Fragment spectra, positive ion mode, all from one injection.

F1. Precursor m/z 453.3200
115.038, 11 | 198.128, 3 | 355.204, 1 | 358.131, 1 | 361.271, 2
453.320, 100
Ion formula probably C24H46NaO6+. Retention time: 424 s.

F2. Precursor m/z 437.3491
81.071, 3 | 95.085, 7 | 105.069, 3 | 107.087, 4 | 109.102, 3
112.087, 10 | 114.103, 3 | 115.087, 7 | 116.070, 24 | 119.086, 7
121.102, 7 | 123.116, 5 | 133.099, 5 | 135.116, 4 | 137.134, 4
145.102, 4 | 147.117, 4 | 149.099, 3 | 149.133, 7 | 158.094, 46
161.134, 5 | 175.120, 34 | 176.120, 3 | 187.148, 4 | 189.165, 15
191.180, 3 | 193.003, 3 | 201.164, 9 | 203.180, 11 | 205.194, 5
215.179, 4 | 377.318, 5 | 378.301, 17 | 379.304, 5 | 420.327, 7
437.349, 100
Probably FA 18:2 amide of arginine, C24H44N4O3, as [M+H]+. (p = 0.76). Retention time: 385 s.
Assigned peaks: 95.085: C7H11+; 107.087: C8H11+; 109.102: C8H13+; 112.087: C5H10N3+; 114.103: C5H12N3+; 115.087: C5H11N2O+; 116.070: C5H10NO2+; 119.086: C9H11+; 121.102: C9H13+; 123.116: C9H15+; 135.116: C10H15+; 145.102: C11H13+; 147.117: C11H15+; 149.133: C11H17+; 187.148: C14H19+; 189.165: C14H21+; 191.180: C14H23+; 201.164: C15H21+; 203.180: C15H23+; 215.179: C16H23+; 377.318: C23H41N2O2+ loss of CH4N2O; 378.301: C23H40NO3+ loss of CH5N3; 437.349: precursor

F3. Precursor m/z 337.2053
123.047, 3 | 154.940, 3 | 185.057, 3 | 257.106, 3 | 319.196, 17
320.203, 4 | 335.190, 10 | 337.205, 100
Ion formula probably C19H30ClN2O+. This scan alone may not settle the call. Retention time: 421 s.

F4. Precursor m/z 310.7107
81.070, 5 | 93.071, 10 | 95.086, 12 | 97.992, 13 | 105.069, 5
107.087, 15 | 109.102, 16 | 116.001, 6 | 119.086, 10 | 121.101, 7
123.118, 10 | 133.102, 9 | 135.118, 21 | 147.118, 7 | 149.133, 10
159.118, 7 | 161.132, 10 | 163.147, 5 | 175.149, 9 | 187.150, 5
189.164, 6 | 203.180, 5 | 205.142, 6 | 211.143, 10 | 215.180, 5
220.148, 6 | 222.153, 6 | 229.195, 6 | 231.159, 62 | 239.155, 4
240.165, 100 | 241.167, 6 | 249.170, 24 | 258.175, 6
Small ions: 109.102 C8H13+, 95.086 C7H11+, 93.071 C7H9+. Retention time: 449 s.

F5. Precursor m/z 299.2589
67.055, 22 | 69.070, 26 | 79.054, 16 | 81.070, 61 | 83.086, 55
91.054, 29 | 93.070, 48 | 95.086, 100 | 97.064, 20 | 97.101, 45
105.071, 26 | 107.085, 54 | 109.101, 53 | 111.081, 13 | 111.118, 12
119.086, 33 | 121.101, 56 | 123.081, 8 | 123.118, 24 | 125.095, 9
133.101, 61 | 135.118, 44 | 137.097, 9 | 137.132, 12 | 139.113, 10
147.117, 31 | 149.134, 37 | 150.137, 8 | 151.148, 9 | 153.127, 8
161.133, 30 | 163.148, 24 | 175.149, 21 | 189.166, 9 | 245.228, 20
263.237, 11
A weak lead: FA 18:1;O, C18H34O3, [M+H]+. (p = 0.51). Retention time: 415 s.
Assigned peaks: 67.055: C5H7+; 69.070: C5H9+; 79.054: C6H7+; 81.070: C6H9+; 83.086: C6H11+; 91.054: C7H7+; 93.070: C7H9+; 95.086: C7H11+; 97.064: C6H9O+; 97.101: C7H13+; 107.085: C8H11+; 109.101: C8H13+; 111.081: C7H11O+; 111.118: C8H15+; 119.086: C9H11+; 121.101: C9H13+; 123.081: C8H11O+; 123.118: C9H15+; 133.101: C10H13+; 135.118: C10H15+; 137.097: C9H13O+; 137.132: C10H17+; 147.117: C11H15+; 151.148: C11H19+; 153.127: C10H17O+; 161.133: C12H17+; 163.148: C12H19+; 245.228: C18H29+ loss of 3 H2O; 263.237: C18H31O+ loss of 2 H2O

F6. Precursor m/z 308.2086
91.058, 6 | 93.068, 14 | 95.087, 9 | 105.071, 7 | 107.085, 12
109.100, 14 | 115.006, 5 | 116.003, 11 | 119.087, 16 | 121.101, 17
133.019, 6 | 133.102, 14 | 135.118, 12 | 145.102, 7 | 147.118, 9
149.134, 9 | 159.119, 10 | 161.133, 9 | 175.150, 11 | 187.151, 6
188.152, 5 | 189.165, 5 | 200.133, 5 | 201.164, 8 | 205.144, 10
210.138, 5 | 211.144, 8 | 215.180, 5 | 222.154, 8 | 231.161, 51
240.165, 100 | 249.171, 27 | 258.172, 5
Small ions: 161.133 C12H17+, 121.101 C9H13+, 107.085 C8H11+, 105.071 C8H9+. Retention time: 452 s.

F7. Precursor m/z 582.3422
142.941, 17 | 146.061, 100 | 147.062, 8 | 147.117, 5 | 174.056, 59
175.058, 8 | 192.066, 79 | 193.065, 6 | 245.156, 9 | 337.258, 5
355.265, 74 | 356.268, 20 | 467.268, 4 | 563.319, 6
Likely formula C34H47NO7 ([M+H]+, ion C34H48NO7+). This scan alone may not settle the call. (p = 0.82). Retention time: 382 s.
Assigned peaks: 146.061: C9H8NO+; 147.117: C11H15+; 174.056: C10H8NO2+; 192.066: C10H10NO3+; 193.065: C14H9O+; 355.265: C24H35O2+
Candidates for C34H47NO7 [M+H]+, with the chance of each: CC(CCC(=O)O)C1CCC2C3C(O)CC4CC(OC(=O)CC5C(=O)Nc6ccccc65)CCC4(C)C3CC(O)C12C (in silico) (0.18); something else (0.82)

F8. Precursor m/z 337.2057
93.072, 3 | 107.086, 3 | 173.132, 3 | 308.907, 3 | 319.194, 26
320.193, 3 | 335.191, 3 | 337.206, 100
Likely formula C19H29ClN2O ([M+H]+, ion C19H30ClN2O+). This scan alone may not settle the call. (p = 0.71). Retention time: 420 s.
Assigned peaks: 107.086: C8H11+; 173.132: C13H17+; 319.194: C19H28ClN2+ loss of H2O; 337.206: precursor
Candidates for C19H29ClN2O [M+H]+, with the chance of each: CN1CCN(CC(c2cccc(Cl)c2)C2(O)CCCCC2)CC1 (0.33); something else (0.67)

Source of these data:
Species: Mus musculus
Acquired on: maXis
Preparation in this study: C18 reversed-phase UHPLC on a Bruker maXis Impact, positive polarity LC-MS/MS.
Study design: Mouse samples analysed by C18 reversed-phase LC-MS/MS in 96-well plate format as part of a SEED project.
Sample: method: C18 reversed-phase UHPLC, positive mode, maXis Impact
Data set: SEED - select analysis files
Tags: SEED
